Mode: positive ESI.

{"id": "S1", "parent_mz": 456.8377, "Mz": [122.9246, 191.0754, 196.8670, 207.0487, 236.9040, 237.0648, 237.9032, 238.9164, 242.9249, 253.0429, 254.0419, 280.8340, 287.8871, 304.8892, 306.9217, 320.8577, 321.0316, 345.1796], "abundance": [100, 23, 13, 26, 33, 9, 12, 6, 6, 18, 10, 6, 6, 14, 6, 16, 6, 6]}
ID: Tentative formulas, best first: C7H9BrCl2KO11+, score 0.69. The first would be C7H9BrCl2O11 as [M+K]+. Assuming C7H9BrCl2KO11+: fragments: 236.9040 C5H2BrO6+, 122.9246 HClKO3+. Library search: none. Eluted at 1.2 min.

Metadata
Species named by the depositors: Colostethus panamansis
Mass spectrometer: maXis
Setting: ventral skin
Medium: R2A broth
Extract: ethyl acetate
Dataset: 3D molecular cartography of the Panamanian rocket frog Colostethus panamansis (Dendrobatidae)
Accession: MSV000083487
